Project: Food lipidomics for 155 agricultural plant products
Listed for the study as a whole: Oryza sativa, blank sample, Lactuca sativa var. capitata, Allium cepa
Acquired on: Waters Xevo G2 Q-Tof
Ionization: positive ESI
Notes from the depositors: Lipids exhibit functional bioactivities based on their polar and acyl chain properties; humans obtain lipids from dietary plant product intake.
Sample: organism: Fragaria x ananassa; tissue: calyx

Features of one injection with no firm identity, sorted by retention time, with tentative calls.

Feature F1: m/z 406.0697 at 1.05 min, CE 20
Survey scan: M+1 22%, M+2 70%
111.0013:3|152.0629:5|153.0695:6|187.0278:4|188.0387:14|189.0345:5
223.0039:6|225.0073:4|250.9595:3|250.9742:4|251.0010:100|252.0054:10
252.9976:72|253.9958:3|254.0078:4 (C7H10Cl2N3O3+)|254.9956:5|264.9839:4|337.0350:3
-> Likely Difenoconazole, CC1COC(Cn2cncn2)(c2ccc(Oc3ccc(Cl)cc3)cc2Cl)O1 (C19H17Cl2N3O3, [M+H]+). Class: Benzene and substituted derivatives. (p = 0.90).
Chance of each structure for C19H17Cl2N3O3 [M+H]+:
0.90 Difenoconazole, CC1COC(Cn2cncn2)(c2ccc(Oc3ccc(Cl)cc3)cc2Cl)O1
0.10 not listed

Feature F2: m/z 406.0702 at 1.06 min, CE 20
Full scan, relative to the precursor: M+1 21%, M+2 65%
110.9986:3|152.0613:7|153.0704:7 (C12H9+)|187.0269:4|188.0286:6|188.0409:20
190.0339:7|223.0063:5|225.0019:6|251.0004:100|252.0051:17|252.9979:84
254.0026:8|255.0008:5|264.9778:4|266.9722:6 (C11H5Cl2N2O2+)|337.0540:3|339.0332:4
-> Likely Difenoconazole, CC1COC(Cn2cncn2)(c2ccc(Oc3ccc(Cl)cc3)cc2Cl)O1 (C19H17Cl2N3O3, [M+H]+). Class: Benzene and substituted derivatives. (p = 0.89).
Chance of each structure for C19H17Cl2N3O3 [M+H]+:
0.89 Difenoconazole, CC1COC(Cn2cncn2)(c2ccc(Oc3ccc(Cl)cc3)cc2Cl)O1
0.11 not listed

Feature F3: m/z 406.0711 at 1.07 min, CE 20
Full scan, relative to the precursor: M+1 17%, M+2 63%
110.9981:4 (C6H4Cl+)|152.0601:9|153.0629:6|153.0720:3|181.0651:8 (C13H9O+)|187.0332:6
188.0377:19|189.0389:4|190.0340:4|223.0038:5|251.0012:100|252.0060:20
252.9984:76|253.9957:14|254.9958:9|266.9666:4|337.0435:4|339.0357:3
-> Likely Difenoconazole, CC1COC(Cn2cncn2)(c2ccc(Oc3ccc(Cl)cc3)cc2Cl)O1 (C19H17Cl2N3O3, [M+H]+). Class: Benzene and substituted derivatives. (p = 0.89).
Chance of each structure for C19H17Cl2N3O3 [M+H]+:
0.89 Difenoconazole, CC1COC(Cn2cncn2)(c2ccc(Oc3ccc(Cl)cc3)cc2Cl)O1
0.11 not listed

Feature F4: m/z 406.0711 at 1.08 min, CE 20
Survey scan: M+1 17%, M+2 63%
111.0048:4|152.0565:4|153.0662:10|187.0363:4|188.0357:18|190.0313:12
222.9976:3|223.0112:4|251.0012:100|252.0044:14|252.9993:65|254.0039:7
254.9866:3|254.9994:4 (C12H9Cl2O2+)|264.9856:4|291.0324:3|337.0387:5 (C17H15Cl2O3+ (C2H3N3 lost))|339.0069:3
-> Likely Difenoconazole, CC1COC(Cn2cncn2)(c2ccc(Oc3ccc(Cl)cc3)cc2Cl)O1 (C19H17Cl2N3O3, [M+H]+). Class: Benzene and substituted derivatives. (p = 0.89).
Chance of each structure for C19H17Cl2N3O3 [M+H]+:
0.89 Difenoconazole, CC1COC(Cn2cncn2)(c2ccc(Oc3ccc(Cl)cc3)cc2Cl)O1
0.11 not listed

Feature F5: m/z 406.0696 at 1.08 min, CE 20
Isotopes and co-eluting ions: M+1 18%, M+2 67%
152.0603:4|153.0643:4|181.0662:10 (C13H9O+)|187.0350:12|188.0380:5|189.0394:3
190.0363:6 (C6H9ClN3O2+)|223.0036:7|225.0029:4|251.0003:100|252.0061:20|252.9991:73
254.0021:8|254.9929:8|264.9740:10|266.9731:5 (C11H5Cl2N2O2+)|293.0366:4 (C18H10ClO2+)|337.0408:5 (C17H15Cl2O3+ (C2H3N3 lost))
-> Likely Difenoconazole, CC1COC(Cn2cncn2)(c2ccc(Oc3ccc(Cl)cc3)cc2Cl)O1 (C19H17Cl2N3O3, [M+H]+). Class: Benzene and substituted derivatives. (p = 0.89).
Chance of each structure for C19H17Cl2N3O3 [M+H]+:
0.89 Difenoconazole, CC1COC(Cn2cncn2)(c2ccc(Oc3ccc(Cl)cc3)cc2Cl)O1
0.11 not listed

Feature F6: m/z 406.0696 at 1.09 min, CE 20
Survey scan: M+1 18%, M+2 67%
141.0095:6 (C7H6ClO+)|152.0636:6|153.0695:4|181.0619:5|188.0365:15|190.0318:4
251.0029:100 (C13H9Cl2O+)|251.9954:4|252.0058:14|252.9842:24 (C12H7Cl2O2+)|252.9996:53|253.9966:5
254.0114:4|254.9963:8|264.9648:4|264.9845:5 (C13H7Cl2O2+)|265.9782:4|266.9813:5
-> Likely Difenoconazole, CC1COC(Cn2cncn2)(c2ccc(Oc3ccc(Cl)cc3)cc2Cl)O1 (C19H17Cl2N3O3, [M+H]+). Class: Benzene and substituted derivatives. (p = 0.87).
Chance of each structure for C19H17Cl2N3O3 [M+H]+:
0.87 Difenoconazole, CC1COC(Cn2cncn2)(c2ccc(Oc3ccc(Cl)cc3)cc2Cl)O1
0.13 not listed

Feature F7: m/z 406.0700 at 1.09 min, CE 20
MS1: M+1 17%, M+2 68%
152.0612:9|153.0682:4|181.0608:5|188.0298:7|188.0431:8|190.0373:13 (C6H9ClN3O2+)
223.0076:7|251.0009:100|251.9948:5 (C7H8Cl2N3O3+)|252.0082:13 (C11H8Cl2N3+)|252.9930:34 (C11H7Cl2N2O+)|253.0026:59
253.9988:20|255.0040:3|264.9741:3|264.9882:9|337.0326:3|406.0706:6 (C19H18Cl2N3O3+ (precursor))
-> Likely Difenoconazole, CC1COC(Cn2cncn2)(c2ccc(Oc3ccc(Cl)cc3)cc2Cl)O1 (C19H17Cl2N3O3, [M+H]+). Class: Benzene and substituted derivatives. (p = 0.85).
Chance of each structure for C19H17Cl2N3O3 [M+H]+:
0.85 Difenoconazole, CC1COC(Cn2cncn2)(c2ccc(Oc3ccc(Cl)cc3)cc2Cl)O1
0.15 not listed

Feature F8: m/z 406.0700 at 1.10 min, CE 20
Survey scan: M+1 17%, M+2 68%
110.9957:10|141.0088:5|153.0693:4|181.0635:4|187.0290:8|188.0409:24
190.0362:9 (C6H9ClN3O2+)|223.0094:5 (C12H9Cl2+)|251.0010:100|252.0074:15|252.9820:13 (C12H7Cl2O2+)|252.9988:87
254.0045:11|255.0011:7|264.9911:6 (C12H7Cl2N2O+)|266.9729:8 (C11H5Cl2N2O2+)|291.0380:4|337.0290:4
-> Likely Difenoconazole, CC1COC(Cn2cncn2)(c2ccc(Oc3ccc(Cl)cc3)cc2Cl)O1 (C19H17Cl2N3O3, [M+H]+). Class: Benzene and substituted derivatives. (p = 0.87).
Chance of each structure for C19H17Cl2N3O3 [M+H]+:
0.87 Difenoconazole, CC1COC(Cn2cncn2)(c2ccc(Oc3ccc(Cl)cc3)cc2Cl)O1
0.13 not listed

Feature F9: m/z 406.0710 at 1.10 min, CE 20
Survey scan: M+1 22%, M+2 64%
111.0014:4 (C6H4Cl+)|152.0551:6|153.0658:7 (C7H9N2O2+)|166.0357:3|188.0383:12|190.0321:5
215.0347:4|223.0083:8 (C12H9Cl2+)|250.9999:100|251.9902:4|252.0091:25 (C11H8Cl2N3+)|252.9828:13 (C12H7Cl2O2+)
252.9991:68|254.0048:4|291.0284:5 (C11H13Cl2N2O3+)|298.8918:4|325.0149:4|339.0428:5
-> Likely Difenoconazole, CC1COC(Cn2cncn2)(c2ccc(Oc3ccc(Cl)cc3)cc2Cl)O1 (C19H17Cl2N3O3, [M+H]+). Class: Benzene and substituted derivatives. (p = 0.86).
Chance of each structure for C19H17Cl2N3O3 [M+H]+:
0.86 Difenoconazole, CC1COC(Cn2cncn2)(c2ccc(Oc3ccc(Cl)cc3)cc2Cl)O1
0.14 not listed

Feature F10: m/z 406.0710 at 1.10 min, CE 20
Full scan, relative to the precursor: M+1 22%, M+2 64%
153.0644:5 (C7H9N2O2+)|181.0659:5 (C13H9O+)|187.1509:7|188.0258:5|188.0377:29|189.0440:5
190.0410:5|250.9823:9|251.0040:100 (C13H9Cl2O+)|252.0030:18|252.0125:8|253.0002:90
253.7863:7|254.0045:9|258.7749:5|264.9815:11 (C13H7Cl2O2+)|294.0294:13 (C17H9ClNO2+)|339.0329:5
-> Likely Difenoconazole, CC1COC(Cn2cncn2)(c2ccc(Oc3ccc(Cl)cc3)cc2Cl)O1 (C19H17Cl2N3O3, [M+H]+). Class: Benzene and substituted derivatives. (p = 0.86).
Chance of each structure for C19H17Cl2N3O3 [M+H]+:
0.86 Difenoconazole, CC1COC(Cn2cncn2)(c2ccc(Oc3ccc(Cl)cc3)cc2Cl)O1
0.14 not listed

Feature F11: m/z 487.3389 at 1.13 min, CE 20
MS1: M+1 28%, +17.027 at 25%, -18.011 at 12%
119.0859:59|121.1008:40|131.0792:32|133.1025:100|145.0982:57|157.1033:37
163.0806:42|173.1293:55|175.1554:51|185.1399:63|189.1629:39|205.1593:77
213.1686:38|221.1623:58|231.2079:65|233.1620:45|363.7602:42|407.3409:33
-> Ion formula C30H47O5+; adduct and structure open. A better scan would help confirm this. Much of the strong signal is not assigned to this ion.

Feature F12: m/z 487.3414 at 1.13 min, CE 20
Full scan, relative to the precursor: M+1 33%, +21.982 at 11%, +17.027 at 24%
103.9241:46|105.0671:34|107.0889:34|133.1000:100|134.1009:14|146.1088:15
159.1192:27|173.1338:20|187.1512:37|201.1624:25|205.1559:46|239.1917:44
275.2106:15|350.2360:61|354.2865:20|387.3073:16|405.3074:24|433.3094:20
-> Ion formula C30H47O5+; adduct and structure open. A better scan would help confirm this. Much of the strong signal is not assigned to this ion.

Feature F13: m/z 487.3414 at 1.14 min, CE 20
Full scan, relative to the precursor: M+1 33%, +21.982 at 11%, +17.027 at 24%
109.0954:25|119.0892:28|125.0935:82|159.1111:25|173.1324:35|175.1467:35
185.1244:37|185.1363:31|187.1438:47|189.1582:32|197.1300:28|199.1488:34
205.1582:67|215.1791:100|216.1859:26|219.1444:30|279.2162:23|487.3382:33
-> Ion formula C30H47O5+; adduct and structure open. A better scan would help confirm this. Much of the strong signal is not assigned to this ion.

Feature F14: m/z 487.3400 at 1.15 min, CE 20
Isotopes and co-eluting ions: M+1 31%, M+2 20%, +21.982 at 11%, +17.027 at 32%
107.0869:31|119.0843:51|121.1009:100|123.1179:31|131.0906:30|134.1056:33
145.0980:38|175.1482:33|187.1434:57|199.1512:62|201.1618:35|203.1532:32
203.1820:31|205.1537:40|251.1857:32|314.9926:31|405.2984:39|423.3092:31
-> Ion formula C30H47O5+; adduct and structure open. Much of the strong signal is not assigned to this ion.

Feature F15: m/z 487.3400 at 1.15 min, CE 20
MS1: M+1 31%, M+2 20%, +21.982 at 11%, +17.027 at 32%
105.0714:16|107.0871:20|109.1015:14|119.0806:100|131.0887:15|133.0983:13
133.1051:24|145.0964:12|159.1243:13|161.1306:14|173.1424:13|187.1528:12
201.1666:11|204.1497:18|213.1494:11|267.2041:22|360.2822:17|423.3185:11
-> Ion formula C30H47O5+; adduct and structure open. A better scan would help confirm this. Much of the strong signal is not assigned to this ion.

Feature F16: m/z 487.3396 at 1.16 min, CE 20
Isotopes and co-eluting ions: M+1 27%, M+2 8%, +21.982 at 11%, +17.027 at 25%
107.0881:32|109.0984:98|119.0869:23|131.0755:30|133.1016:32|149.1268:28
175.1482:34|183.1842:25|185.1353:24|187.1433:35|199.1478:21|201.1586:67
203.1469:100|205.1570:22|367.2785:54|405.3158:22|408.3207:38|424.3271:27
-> Ion formula C30H47O5+; adduct and structure open. A better scan would help confirm this. Much of the strong signal is not assigned to this ion.

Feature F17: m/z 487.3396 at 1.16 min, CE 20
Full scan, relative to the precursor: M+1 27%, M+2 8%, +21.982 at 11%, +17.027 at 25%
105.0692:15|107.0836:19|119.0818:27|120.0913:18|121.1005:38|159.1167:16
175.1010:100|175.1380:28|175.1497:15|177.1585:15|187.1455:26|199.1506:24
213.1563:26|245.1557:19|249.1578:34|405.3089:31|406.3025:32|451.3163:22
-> Tentative composition C30H47O5+. A better scan would help confirm this. Much of the strong signal is not assigned to this ion.

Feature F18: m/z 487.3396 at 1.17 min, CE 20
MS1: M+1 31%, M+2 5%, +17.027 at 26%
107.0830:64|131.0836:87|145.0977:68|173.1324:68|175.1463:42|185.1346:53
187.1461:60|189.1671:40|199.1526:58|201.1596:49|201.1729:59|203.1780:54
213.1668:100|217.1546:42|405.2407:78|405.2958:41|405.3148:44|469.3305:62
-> Ion formula C30H47O5+; adduct and structure open. Much of the strong signal is not assigned to this ion.

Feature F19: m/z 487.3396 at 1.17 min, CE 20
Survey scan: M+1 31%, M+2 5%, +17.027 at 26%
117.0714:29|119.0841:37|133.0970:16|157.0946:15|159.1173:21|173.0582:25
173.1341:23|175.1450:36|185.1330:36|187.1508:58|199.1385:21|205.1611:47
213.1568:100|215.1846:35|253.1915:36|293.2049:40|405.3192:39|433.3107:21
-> Ion formula C30H47O5+; adduct and structure open. Much of the strong signal is not assigned to this ion.

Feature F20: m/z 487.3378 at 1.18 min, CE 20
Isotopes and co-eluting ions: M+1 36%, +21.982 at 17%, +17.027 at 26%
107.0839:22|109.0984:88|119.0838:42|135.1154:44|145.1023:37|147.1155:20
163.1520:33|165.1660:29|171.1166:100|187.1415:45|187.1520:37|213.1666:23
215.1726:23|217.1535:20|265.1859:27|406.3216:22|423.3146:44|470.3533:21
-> Tentative composition C30H47O5+. Much of the strong signal is not assigned to this ion.

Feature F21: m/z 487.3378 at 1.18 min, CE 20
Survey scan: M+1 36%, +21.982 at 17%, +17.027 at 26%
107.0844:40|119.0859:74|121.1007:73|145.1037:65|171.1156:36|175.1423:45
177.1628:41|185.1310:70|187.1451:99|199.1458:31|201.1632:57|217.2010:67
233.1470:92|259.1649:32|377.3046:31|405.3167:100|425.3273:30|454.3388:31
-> Ion formula C30H47O5+; adduct and structure open. Much of the strong signal is not assigned to this ion.

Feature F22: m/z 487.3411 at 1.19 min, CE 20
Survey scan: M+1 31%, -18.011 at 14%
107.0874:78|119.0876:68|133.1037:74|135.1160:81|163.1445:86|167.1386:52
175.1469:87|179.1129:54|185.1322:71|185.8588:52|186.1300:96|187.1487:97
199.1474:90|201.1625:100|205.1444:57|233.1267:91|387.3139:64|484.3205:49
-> Tentative composition C30H47O5+. Much of the strong signal is not assigned to this ion.

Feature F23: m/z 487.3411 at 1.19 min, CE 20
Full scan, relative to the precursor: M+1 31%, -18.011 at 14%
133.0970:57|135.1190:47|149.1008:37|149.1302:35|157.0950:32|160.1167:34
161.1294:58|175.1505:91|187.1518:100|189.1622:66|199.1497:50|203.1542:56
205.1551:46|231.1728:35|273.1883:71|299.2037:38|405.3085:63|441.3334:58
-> Tentative composition C30H47O5+. A better scan would help confirm this. Much of the strong signal is not assigned to this ion.

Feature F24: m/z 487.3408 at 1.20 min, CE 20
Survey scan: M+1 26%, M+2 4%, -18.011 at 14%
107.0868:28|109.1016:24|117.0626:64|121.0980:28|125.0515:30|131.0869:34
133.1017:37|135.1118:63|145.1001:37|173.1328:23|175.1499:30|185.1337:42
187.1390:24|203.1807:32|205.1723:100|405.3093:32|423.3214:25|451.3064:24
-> Tentative composition C30H47O5+. Much of the strong signal is not assigned to this ion.

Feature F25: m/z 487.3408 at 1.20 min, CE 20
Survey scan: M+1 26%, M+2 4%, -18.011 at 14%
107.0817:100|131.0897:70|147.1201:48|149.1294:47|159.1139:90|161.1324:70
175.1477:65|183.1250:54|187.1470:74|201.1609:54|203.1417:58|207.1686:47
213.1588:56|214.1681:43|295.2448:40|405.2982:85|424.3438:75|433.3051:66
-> Tentative composition C30H47O5+. A better scan would help confirm this. Much of the strong signal is not assigned to this ion.
